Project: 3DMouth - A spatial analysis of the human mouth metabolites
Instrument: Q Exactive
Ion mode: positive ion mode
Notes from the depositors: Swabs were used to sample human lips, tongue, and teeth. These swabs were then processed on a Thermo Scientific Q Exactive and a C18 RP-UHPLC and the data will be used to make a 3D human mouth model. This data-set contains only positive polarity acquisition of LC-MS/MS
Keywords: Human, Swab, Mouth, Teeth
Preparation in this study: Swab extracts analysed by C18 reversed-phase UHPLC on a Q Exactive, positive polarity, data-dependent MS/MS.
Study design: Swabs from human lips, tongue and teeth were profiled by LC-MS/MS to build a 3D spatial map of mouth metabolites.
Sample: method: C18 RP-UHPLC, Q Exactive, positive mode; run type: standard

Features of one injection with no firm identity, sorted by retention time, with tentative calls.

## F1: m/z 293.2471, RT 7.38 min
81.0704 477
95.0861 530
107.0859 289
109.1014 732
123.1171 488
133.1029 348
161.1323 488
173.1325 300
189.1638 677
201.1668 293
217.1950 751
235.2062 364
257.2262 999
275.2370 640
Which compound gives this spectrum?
Losses from the precursor: H2O to 275.2370, 2 H2O to 257.2262. Candidate ion formulas, none certain: C19H33O2+ (score 0.96, explains 70%). Assuming C19H33O2+: main product ions: 275.2370 C19H31O+, 257.2262 C19H29+, 235.2062 C16H27O+, 217.1950 C16H25+, 189.1638 C14H21+, 161.1323 C12H17+, 123.1171 C9H15+, 109.1014 C8H13+, 107.0859 C8H11+, 95.0861 C7H11+, 81.0704 C6H9+. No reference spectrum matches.

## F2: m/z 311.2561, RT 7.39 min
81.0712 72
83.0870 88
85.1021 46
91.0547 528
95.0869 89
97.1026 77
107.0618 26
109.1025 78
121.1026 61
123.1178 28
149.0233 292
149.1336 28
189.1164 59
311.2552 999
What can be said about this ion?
Fragments with one fitting formula: 91.0547 C7H7+, 85.1021 C6H13+. Often a marker: 91.0547 (benzyl or tropylium); isomers are possible. Formula: undetermined. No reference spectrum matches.

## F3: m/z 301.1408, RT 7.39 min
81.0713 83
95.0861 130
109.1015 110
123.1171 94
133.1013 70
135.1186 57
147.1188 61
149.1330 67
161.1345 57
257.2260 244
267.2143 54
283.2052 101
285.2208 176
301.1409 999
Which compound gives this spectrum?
Ion formula probably C16H22NaO4+. Another ion of the same compound would help confirm this.

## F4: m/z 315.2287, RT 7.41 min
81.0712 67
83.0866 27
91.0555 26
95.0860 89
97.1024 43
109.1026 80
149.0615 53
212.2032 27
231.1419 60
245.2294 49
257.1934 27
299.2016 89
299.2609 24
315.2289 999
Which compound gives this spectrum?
Ion formula C19H32NaO2+; adduct and structure open. Another ion of the same compound would help confirm this.

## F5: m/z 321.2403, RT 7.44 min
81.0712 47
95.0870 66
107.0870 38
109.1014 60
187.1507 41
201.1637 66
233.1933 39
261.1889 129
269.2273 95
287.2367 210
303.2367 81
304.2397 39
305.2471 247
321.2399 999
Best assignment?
Ion formula C18H34NaO3+; adduct and structure open. Another ion of the same compound would help confirm this.

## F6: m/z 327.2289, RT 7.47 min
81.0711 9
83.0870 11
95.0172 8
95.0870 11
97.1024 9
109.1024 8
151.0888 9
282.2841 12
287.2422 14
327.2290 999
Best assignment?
Ion formula probably C20H32NaO2+. This scan alone may not settle the call.

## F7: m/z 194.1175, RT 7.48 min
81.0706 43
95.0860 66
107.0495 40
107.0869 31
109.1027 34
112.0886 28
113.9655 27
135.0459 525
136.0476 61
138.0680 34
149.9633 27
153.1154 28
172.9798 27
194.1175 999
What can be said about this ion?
Ion formula C11H16NO2+; adduct and structure open. This scan alone may not settle the call.

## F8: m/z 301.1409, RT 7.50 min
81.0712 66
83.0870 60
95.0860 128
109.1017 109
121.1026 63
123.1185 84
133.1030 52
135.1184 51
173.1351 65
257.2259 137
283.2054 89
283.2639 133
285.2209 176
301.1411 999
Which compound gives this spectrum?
Ion formula C16H22NaO4+; adduct and structure open. Another ion of the same compound would help confirm this.

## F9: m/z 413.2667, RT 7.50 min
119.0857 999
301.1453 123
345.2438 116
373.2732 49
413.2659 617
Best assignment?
Likely formula C24H38O4 ([M+Na]+, ion C24H38NaO4+). Estimated probability 0.86.
Chance of each structure for C24H38O4 [M+Na]+: Bis(2-ethylhexyl) terephthalate, CCCCC(CC)COC(=O)c1ccc(C(=O)OCC(CC)CCCC)cc1 0.30; dioctyl benzene-1,4-dicarboxylate, CCCCCCCCOC(=O)c1ccc(C(=O)OCCCCCCCC)cc1 0.14; bis(2-ethylhexyl) benzene-1,3-dicarboxylate, CCCCC(CC)COC(=O)c1cccc(C(=O)OCC(CC)CCCC)c1 0.04; other 0.52
Assigned peaks: 119.0857: C9H11+; 345.2438: C22H33O3+; 413.2659: C24H38NaO4+ (precursor)

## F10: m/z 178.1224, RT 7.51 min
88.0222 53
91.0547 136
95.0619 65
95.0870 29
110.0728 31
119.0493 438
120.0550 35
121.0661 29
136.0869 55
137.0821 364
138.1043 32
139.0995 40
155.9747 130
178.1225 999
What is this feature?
Ion formula C11H16NO+; adduct and structure open.

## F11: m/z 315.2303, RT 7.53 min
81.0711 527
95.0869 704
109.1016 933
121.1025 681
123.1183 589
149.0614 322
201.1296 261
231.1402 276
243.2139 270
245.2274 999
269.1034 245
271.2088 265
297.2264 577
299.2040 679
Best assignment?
Fragments with one fitting formula: 109.1016 C8H13+. Formula: undetermined. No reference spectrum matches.

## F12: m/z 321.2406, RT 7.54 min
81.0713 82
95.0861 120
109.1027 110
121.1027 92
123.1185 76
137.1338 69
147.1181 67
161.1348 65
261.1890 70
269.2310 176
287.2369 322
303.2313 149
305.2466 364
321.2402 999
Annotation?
Losses from the precursor: H2O to 303.2313. Fragments with one fitting formula: 95.0861 C7H11+. Formula: undetermined. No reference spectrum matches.

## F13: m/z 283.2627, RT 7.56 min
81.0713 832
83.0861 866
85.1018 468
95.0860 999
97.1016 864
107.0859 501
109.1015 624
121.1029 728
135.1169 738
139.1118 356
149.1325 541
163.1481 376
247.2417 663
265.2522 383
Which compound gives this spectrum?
Likely formula C18H34O2 ([M+H]+, ion C18H35O2+). Likely class: Fatty Acyls. Estimated probability 0.87.
Assigned peaks: 83.0861: C6H11+; 85.1018: C6H13+; 95.0860: C7H11+; 97.1016: C7H13+; 107.0859: C8H11+; 109.1015: C8H13+; 135.1169: C10H15+; 139.1118: C9H15O+; 149.1325: C11H17+

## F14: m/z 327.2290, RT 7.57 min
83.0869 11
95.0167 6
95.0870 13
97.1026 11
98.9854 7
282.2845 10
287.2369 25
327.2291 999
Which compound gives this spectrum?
Ion formula C20H32NaO2+; adduct and structure open. Another ion of the same compound would help confirm this.

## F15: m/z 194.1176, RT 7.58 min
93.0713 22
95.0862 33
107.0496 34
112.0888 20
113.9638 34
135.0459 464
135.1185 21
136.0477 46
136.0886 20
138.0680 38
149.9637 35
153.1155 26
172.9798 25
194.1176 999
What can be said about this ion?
Ion formula C11H16NO2+; adduct and structure open. This scan alone may not settle the call.

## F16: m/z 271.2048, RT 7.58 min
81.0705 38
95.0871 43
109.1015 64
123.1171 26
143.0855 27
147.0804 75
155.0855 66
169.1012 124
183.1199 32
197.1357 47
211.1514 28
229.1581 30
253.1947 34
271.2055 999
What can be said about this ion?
Ion formula probably C19H27O+. This spectrum alone may not be enough to confirm it.

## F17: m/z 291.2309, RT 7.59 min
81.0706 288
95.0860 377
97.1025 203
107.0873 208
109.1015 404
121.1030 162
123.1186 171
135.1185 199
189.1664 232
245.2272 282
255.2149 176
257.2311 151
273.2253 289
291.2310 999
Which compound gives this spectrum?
Losses from the precursor: CH2O2 to 245.2272. Fragments with one fitting formula: 109.1015 C8H13+, 95.0860 C7H11+, 81.0706 C6H9+. Formula: undetermined. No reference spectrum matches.

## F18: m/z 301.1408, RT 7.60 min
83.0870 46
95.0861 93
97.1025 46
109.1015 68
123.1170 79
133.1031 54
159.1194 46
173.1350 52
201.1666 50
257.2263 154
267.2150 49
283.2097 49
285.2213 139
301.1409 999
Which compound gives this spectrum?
Ion formula probably C16H22NaO4+. Another ion of the same compound would help confirm this.

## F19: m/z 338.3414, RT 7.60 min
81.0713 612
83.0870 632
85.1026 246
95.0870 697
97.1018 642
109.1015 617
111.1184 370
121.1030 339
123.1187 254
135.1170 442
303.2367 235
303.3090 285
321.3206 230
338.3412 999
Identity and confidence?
Ion formula C22H44NO+; adduct and structure open. This scan alone may not settle the call.

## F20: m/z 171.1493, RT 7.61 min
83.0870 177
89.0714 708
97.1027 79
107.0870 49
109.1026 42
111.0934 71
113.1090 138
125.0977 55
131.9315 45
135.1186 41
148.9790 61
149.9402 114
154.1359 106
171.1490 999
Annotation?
Ion formula probably C9H19N2O+. Estimated probability 0.59.
Assigned peaks: 89.0714: C3H9N2O+; 171.1490: C9H19N2O+ (precursor)

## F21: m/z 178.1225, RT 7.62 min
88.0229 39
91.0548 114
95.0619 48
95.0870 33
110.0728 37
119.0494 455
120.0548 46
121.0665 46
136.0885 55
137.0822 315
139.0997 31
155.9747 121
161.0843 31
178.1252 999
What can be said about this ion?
Losses from the precursor: C3H9N to 119.0494. Fragments with one fitting formula: 91.0548 C7H7+. Often a marker: 91.0548 (benzyl or tropylium); isomers are possible. Formula: undetermined. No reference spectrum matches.

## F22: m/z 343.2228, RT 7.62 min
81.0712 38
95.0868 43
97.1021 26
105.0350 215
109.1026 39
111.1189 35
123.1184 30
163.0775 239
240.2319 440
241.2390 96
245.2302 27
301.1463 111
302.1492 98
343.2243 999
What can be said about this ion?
Ion formula probably C20H32NaO3+. This scan alone may not settle the call.

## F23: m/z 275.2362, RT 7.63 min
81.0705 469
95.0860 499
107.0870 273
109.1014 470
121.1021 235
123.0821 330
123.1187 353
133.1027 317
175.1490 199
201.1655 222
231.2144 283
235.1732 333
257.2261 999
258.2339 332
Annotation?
Losses from the precursor: H2O to 257.2261. Fragments with one fitting formula: 121.1021 C9H13+, 109.1014 C8H13+, 95.0860 C7H11+, 81.0705 C6H9+. Formula: undetermined. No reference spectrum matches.

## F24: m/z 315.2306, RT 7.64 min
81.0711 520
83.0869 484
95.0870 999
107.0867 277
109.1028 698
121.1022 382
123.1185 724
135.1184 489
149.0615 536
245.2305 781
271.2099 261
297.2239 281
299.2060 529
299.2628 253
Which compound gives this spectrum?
Fragments with one fitting formula: 121.1022 C9H13+. Formula: undetermined. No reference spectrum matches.

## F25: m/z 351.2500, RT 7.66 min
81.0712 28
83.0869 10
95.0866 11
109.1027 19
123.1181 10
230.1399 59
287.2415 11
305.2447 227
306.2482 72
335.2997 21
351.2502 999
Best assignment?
Ion formula probably C19H36NaO4+. This scan alone may not settle the call.

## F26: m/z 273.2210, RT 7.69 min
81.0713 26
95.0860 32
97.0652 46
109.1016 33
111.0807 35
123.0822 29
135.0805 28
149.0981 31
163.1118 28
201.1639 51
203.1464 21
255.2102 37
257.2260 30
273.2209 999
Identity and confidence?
Ion formula C19H29O+; adduct and structure open. This scan alone may not settle the call.

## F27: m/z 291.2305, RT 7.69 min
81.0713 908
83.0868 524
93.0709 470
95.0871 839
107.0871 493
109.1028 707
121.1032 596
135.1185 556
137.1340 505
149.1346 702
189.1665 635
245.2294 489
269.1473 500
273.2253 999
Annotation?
Formula: undetermined. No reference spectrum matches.

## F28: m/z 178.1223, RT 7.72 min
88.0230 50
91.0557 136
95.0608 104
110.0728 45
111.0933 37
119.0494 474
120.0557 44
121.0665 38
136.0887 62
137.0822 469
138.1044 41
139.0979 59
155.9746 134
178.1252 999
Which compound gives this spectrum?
Losses from the precursor: C3H9N to 119.0494. Fragments with one fitting formula: 139.0979 C6H11N4+, 120.0557 C6H6N3+. Formula: undetermined. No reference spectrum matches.

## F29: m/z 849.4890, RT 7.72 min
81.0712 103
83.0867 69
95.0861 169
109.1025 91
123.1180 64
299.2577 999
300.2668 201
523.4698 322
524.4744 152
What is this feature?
Fragments with one fitting formula: 123.1180 C9H15+, 95.0861 C7H11+. Formula: undetermined. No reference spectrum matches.
